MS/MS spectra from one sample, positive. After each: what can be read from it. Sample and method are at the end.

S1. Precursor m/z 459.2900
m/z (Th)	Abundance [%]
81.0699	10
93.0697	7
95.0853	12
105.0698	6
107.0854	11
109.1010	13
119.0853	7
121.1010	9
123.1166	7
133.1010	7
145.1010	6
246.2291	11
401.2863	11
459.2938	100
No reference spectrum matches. No confident formula. By mass alone: 123.1166 C9H15+, 119.0853 C9H11+, 109.1010 C8H13+, 107.0854 C8H11+, 105.0698 C8H9+, 95.0853 C7H11+, 93.0697 C7H9+, 81.0699 C6H9+. Retention time: 10.1 min.

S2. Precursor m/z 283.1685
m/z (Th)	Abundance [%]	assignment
81.0698	32	C6H9+
93.0696	26	C7H9+
95.0853	46	C7H11+
107.0852	34	C8H11+
109.1010	44	C8H13+
121.1009	29
133.1009	26
145.1010	27
201.1632	27	C15H21+ (loss of C4H2O2)
219.1739	34
237.1838	31
247.1688	61
265.1796	47
283.1687	100	C19H23O2+ (precursor)
Tentative composition C19H23O2+. Retention time: 8.8 min.

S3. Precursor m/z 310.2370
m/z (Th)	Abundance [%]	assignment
95.0853	18	C7H11+
121.1009	18
149.0958	43	C10H13O+
159.1164	19
173.1321	19
191.1062	100
205.1218	26
229.1946	76	C17H25+ (loss of CH7NO3)
233.1533	18	C15H21O2+ (loss of C3H11NO)
265.1790	71	C16H25O3+ (loss of C2H7N)
269.1640	43
275.1639	17
275.1996	84	C18H27O2+ (loss of H2O + NH3)
293.1737	33
Ion C18H32NO3+, likely [M+NH4]+ of C18H28O3; structure open. Retention time: 9.5 min.

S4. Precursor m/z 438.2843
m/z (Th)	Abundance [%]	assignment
81.0699	35	C6H9+
95.0854	43	C7H11+
99.0803	30	C6H11O+
107.0854	31	C8H11+
109.1010	52	C8H13+
113.0959	64	C7H13O+
115.0752	39	C6H11O2+
115.1115	62	C7H15O+
127.1116	45	C8H15O+
173.1534	100	C10H21O2+
385.2736	41
403.2351	40
403.2843	37
421.2452	56
Ion C24H40NO6+, likely [M+NH4]+ of C24H36O6; structure open. Class: Prenol lipids. Retention time: 10.2 min.

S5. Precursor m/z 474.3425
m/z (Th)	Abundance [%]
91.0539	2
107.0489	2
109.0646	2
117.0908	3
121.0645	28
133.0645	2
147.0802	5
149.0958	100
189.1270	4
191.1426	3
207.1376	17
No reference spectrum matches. Ranked ion formulas (unconfirmed): C25H48NO7+ (score 0.82, explains 98%). If C25H48NO7+: peaks explained: 207.1376 C13H19O2+, 189.1270 C13H17O+, 149.0958 C10H13O+, 147.0802 C10H11O+, 121.0645 C8H9O+. Retention time: 10.3 min.

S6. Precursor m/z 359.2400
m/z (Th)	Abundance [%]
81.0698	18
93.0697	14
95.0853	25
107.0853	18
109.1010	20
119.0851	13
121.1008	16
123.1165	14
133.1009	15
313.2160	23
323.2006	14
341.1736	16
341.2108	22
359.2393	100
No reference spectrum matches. No confident formula. By mass alone: 123.1165 C9H15+, 119.0851 C9H11+, 109.1010 C8H13+, 107.0853 C8H11+, 95.0853 C7H11+, 93.0697 C7H9+, 81.0698 C6H9+. Retention time: 9.8 min.

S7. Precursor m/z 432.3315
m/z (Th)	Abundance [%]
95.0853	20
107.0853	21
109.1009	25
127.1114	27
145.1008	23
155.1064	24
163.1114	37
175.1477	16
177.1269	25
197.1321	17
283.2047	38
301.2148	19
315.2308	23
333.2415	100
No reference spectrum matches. Ranked ion formulas (unconfirmed): C23H46NO6+ (score 0.73, explains 90%). If C23H46NO6+: peaks explained: 333.2415 C21H33O3+, 315.2308 C21H31O2+, 301.2148 C20H29O2+, 197.1321 C15H17+, 177.1269 C12H17O+, 175.1477 C13H19+, 163.1114 C11H15O+, 155.1064 C9H15O2+, 127.1114 C8H15O+, 109.1009 C8H13+, 107.0853 C8H11+, 95.0853 C7H11+. Retention time: 8.9 min.

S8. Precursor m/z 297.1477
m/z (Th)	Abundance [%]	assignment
81.0698	24	C6H9+
93.0696	51	C7H9+
95.0853	35	C7H11+
107.0853	25	C8H11+
109.1009	20	C8H13+
117.0695	24	C9H9+
125.0594	22	C7H9O2+
131.0852	48	C10H11+
139.0750	53	C8H11O2+
145.1008	26
159.0801	30	C11H11O+
181.1006	42	C14H13+
261.1840	22
297.1472	100	C19H21O3+ (precursor)
Tentative composition C19H21O3+. Possibly formed in the source. Retention time: 8.9 min.

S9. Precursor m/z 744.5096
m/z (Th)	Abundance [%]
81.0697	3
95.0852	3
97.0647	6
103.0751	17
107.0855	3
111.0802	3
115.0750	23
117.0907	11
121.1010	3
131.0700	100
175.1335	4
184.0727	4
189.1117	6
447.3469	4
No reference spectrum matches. Ranked ion formulas (unconfirmed): C36H74NO14+ (score 0.58, explains 89%). Top candidate: [M+NH4]+ of C36H70O14. If C36H74NO14+: main product ions: 189.1117 C9H17O4+, 175.1335 C9H19O3+, 131.0700 C6H11O3+, 117.0907 C6H13O2+, 115.0750 C6H11O2+, 103.0751 C5H11O2+, 97.0647 C6H9O+. Retention time: 10.0 min.

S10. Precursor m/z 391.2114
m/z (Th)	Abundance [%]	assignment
81.0698	69	C6H9+
93.0697	51	C7H9+
95.0853	100	C7H11+
107.0852	63	C8H11+
109.1009	87	C8H13+
121.1009	57
123.1165	47	C9H15+
133.1008	41
135.1165	48	C10H15+
145.1008	42
328.2369	41
355.2630	41
356.2311	55
374.2428	51
Ion C22H31O6+, likely [M+H]+ of C22H30O6; structure open. Retention time: 10.1 min.

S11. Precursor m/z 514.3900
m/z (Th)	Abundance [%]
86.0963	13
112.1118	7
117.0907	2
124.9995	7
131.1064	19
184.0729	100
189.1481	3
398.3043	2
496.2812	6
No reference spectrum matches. Ranked ion formulas (unconfirmed): C32H52NO4+ (score 0.16, explains 85%). By mass alone: 131.1064 C7H15O2+, 112.1118 C7H14N+, 86.0963 C5H12N+. Retention time: 9.2 min.

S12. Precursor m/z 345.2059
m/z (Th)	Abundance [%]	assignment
81.0699	30	C6H9+
93.0697	23	C7H9+
95.0853	36	C7H11+
105.0697	31	C8H9+
107.0853	27	C8H11+
109.1010	30	C8H13+
119.0853	27	C9H11+
121.1009	25
133.1009	22
145.1009	18
327.1945	34	C21H27O3+ (loss of H2O)
327.2322	36
328.0806	60
345.2045	100	C21H29O4+ (precursor)
The ion is C21H29O4+. Retention time: 10.2 min.

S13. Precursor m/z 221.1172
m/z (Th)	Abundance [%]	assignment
81.0699	8	C6H9+
95.0854	9	C7H11+
107.0853	8	C8H11+
119.0852	10	C9H11+
133.1009	11
137.0594	33	C8H9O2+ (loss of C5H8O)
147.1165	9
151.1116	8	C10H15O+ (loss of C3H2O2)
161.0959	12	C11H13O+ (loss of C2H4O2)
161.1321	10
165.0543	35	C9H9O3+ (loss of C4H8)
175.1115	11	C12H15O+ (loss of CH2O2)
193.1218	24	C12H17O2+ (loss of CO)
221.1167	100	C13H17O3+ (precursor)
The ion is C13H17O3+. This scan alone may not settle the call. Retention time: 10.2 min.

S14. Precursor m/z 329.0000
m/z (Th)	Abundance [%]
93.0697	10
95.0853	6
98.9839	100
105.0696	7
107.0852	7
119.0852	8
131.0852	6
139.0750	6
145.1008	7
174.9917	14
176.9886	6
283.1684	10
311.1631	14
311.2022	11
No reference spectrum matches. No confident formula. By mass alone: 119.0852 C9H11+, 107.0852 C8H11+, 105.0696 C8H9+, 95.0853 C7H11+, 93.0697 C7H9+. Retention time: 9.3 min.

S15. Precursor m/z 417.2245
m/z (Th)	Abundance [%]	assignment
81.0699	6	C6H9+
93.0697	6	C7H9+
95.0853	7	C7H11+
105.0696	5	C8H9+
107.0853	7	C8H11+
109.0645	5	C7H9O+
109.1010	6	C8H13+
119.0852	6	C9H11+
121.1008	6
127.0749	4	C7H11O2+
133.1010	6
145.1010	5
385.1983	11	C21H30NaO5+ (loss of CH4O)
417.2238	100	C22H34NaO6+ (precursor)
Ion C22H34NaO6+, likely [M+Na]+ of C22H34O6; structure open. Retention time: 8.8 min.

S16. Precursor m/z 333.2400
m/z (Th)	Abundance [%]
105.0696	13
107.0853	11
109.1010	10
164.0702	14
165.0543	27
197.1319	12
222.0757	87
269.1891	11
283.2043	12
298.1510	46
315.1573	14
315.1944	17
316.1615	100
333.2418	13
Tentative composition C21H33O3+. Some main peaks are unassigned, so the spectrum may be mixed. Retention time: 8.9 min.

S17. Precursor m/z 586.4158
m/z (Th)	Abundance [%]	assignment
85.0648	4	C5H9O+
87.0440	46	C4H7O2+
95.0855	5	C7H11+
103.0752	5	C5H11O2+
109.1011	5	C8H13+
115.0752	12	C6H11O2+
117.0908	62	C6H13O2+
131.0701	39	C6H11O3+
131.1068	6	C7H15O2+
145.0857	100
175.1326	26	C9H19O3+
203.1273	6	C10H19O4+
233.1741	8	C12H25O4+
447.3451	6
Ion C28H60NO11+, likely [M+NH4]+ of C28H56O11; structure open. Retention time: 9.6 min.

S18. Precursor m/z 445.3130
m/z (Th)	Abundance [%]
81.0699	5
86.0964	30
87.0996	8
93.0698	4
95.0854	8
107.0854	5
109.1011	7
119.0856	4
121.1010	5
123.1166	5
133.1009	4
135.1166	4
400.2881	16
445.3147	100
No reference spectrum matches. No confident formula. By mass alone: 135.1166 C10H15+, 123.1166 C9H15+, 119.0856 C9H11+, 109.1011 C8H13+, 107.0854 C8H11+, 95.0854 C7H11+, 93.0698 C7H9+, 86.0964 C5H12N+, 81.0699 C6H9+. Commonly read as 86.0964 (leucine or isoleucine immonium), though other structures fit. Retention time: 10.3 min.

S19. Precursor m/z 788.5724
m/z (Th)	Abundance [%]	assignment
75.0441	3
81.0699	3
87.0439	5	C4H7O2+
97.0646	25	C6H9O+
99.0802	7	C6H11O+
101.0958	4
115.0751	100	C6H11O2+
117.0907	40	C6H13O2+
157.1219	3
173.1174	3
175.1325	17	C9H19O3+
184.0729	3
233.1741	6	C12H25O4+
447.3468	3
Tentative composition C39H82NO14+. Retention time: 10.2 min.
Ranked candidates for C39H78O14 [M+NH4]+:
- CC(O)COC(C)COC(C)COC(C)COC(C)COC(C)COC(C)COC(C)COC(C)COC(C)COC(C)COC(C)COCC1CO1 (in silico) 0.16
- none of these 0.84

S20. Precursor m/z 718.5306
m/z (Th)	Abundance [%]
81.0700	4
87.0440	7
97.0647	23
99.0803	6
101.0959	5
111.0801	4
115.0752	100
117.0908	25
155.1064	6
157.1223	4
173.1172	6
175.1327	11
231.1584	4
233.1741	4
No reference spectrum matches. No confident formula. By mass alone: 173.1172 C9H17O3+, 155.1064 C9H15O2+, 117.0908 C6H13O2+, 115.0752 C6H11O2+, 99.0803 C6H11O+, 97.0647 C6H9O+, 87.0440 C4H7O2+. Retention time: 10.3 min.

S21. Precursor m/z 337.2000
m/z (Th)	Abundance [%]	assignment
81.0699	49	C6H9+
93.0697	43	C7H9+
95.0854	64	C7H11+
107.0853	49	C8H11+
109.1010	100	C8H13+
119.0853	49	C9H11+
121.1009	51
127.0751	42	C7H11O2+
127.1114	89	C8H15O+
135.1165	43	C10H15+
153.1271	69	C10H17O+
173.1321	47	C13H17+
301.2154	42
337.2003	53	C19H29O5+ (precursor)
Ion C19H29O5+, likely [M+H]+ of C19H28O5; structure open. Retention time: 8.7 min.

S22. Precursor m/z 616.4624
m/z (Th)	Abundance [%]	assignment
81.0699	5	C6H9+
85.1011	18	C6H13+
87.0440	10	C4H7O2+
89.0596	100	C4H9O2+
95.0854	5	C7H11+
105.0699	4
107.0853	4	C8H11+
117.0909	7	C6H13O2+
131.0700	5	C6H11O3+
133.0857	63
177.1120	22	C8H17O4+
221.1374	5	C10H21O5+
459.2780	5	C20H43O11+
599.4365	4	C30H63O11+ (loss of NH3)
Tentatively CCCCCCCCCCOCCOCCOCCOCCOCCOCCOCCOCCOCCOCCO or a related isomer (C30H62O11, [M+NH4]+). Class: Organooxygen compounds. Retention time: 10.2 min.
Ranked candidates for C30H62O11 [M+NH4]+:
- CCCCCCCCCCOCCOCCOCCOCCOCCOCCOCCOCCOCCOCCO 0.58
- none of these 0.42

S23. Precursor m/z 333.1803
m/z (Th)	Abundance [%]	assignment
81.0334	100	C5H5O+
81.0698	28	C6H9+
93.0696	37	C7H9+
95.0489	70	C6H7O+
95.0852	31	C7H11+
119.0852	27	C9H11+
125.0593	39	C7H9O2+
133.1008	31
135.0800	39	C9H11O+
149.0957	39	C10H13O+
165.0542	38	C9H9O3+
269.1889	49
297.1837	53
315.1945	41
[M+H]+ of C18H24N2O4; best candidate, uncertain: Isoxaben, CCC(C)(CC)c1cc(NC(=O)c2c(OC)cccc2OC)on1. Another ion of the same compound would help confirm this. Retention time: 9.8 min.

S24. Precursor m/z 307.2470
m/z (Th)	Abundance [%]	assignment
81.0699	78	C6H9+
95.0853	82	C7H11+
107.0853	65	C8H11+
109.1010	65	C8H13+
115.1116	47	C7H15O+
119.0853	50	C9H11+
121.1010	54
123.1165	61	C9H15+
133.1009	50
173.1534	50	C10H21O2+
261.1840	52
271.1685	51
289.1789	100
289.2148	53
Ion C16H35O5+, likely [M+H]+ of C16H34O5; structure open. This scan alone may not settle the call. Retention time: 9.0 min.

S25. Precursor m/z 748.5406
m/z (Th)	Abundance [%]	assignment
75.0442	57	C3H7O2+
97.0647	27	C6H9O+
99.0802	34	C6H11O+
113.0595	39	C6H9O2+
115.0752	90	C6H11O2+
117.0908	73	C6H13O2+
133.0856	100
173.1170	68	C9H17O3+
175.1326	30	C9H19O3+
191.1273	59	C9H19O4+
231.1586	13	C12H23O4+
249.1689	22	C12H25O5+
307.2112	14	C15H31O6+
447.3448	13
Ion C36H78NO14+, likely [M+NH4]+ of C36H74O14; structure open. Retention time: 8.8 min.

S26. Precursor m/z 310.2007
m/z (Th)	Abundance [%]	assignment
95.0853	12	C7H11+
119.0852	8	C9H11+
121.1008	11
145.1008	9
149.0957	20	C10H13O+
159.1166	15
173.1320	19	C13H17+
191.1061	39	C12H15O2+
205.1218	30	C13H17O2+
229.1945	100
233.1530	9	C15H21O2+ (loss of C2H7NO2)
265.1790	96	C16H25O3+ (loss of CH3NO)
275.1995	80
293.1736	15	C17H25O4+ (loss of NH3)
Ion C17H28NO4+, likely [M+NH4]+ of C17H24O4; structure open. Retention time: 9.4 min.
Ranked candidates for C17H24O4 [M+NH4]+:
- COC(=O)C1(C)CCCC2(C)C3=C(CCC12)COC(=O)C3 0.17
- none of these 0.83

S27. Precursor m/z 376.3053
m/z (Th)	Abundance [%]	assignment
83.0855	17	C6H11+
89.0596	19
93.0697	16	C7H9+
95.0853	34	C7H11+
107.0853	31	C8H11+
109.1010	25	C8H13+
121.1009	31
135.1165	100	C10H15+
149.1323	13	C11H17+
151.0963	27	C6H15O4+
191.1790	31	C14H23+
313.2182	20
341.2127	23
359.2237	18
Ion C20H42NO5+, likely [M+NH4]+ of C20H38O5; structure open. Retention time: 9.7 min.

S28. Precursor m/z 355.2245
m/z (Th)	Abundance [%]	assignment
81.0698	6	C6H9+
83.0855	8	C6H11+
89.0596	100	C4H9O2+
95.0853	9	C7H11+
98.9839	27	H4O4P+
101.0959	19	C6H13O+
109.1009	8	C8H13+
121.1008	6
124.9995	9	C2H6O4P+
145.1219	39	C8H17O2+
187.0362	24	C4H12O6P+
243.0986	78	C8H20O6P+
302.2182	7
355.2289	11
Ion C16H36O6P+, likely [M+H]+ of C16H35O6P; structure open. Class: Organic phosphoric acids and derivatives. Retention time: 8.9 min.
Ranked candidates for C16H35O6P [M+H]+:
- 2-(2-butoxyethoxy)ethyl octyl hydrogen phosphate, CCCCCCCCOP(=O)(O)OCCOCCOCCCC 0.10
- none of these 0.90

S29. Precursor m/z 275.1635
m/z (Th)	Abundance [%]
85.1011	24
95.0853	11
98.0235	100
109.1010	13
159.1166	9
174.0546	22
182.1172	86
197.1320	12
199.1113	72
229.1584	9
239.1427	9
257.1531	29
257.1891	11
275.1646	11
Tentative composition C17H23O3+. Some main peaks are unassigned, so the spectrum may be mixed. Retention time: 9.6 min.
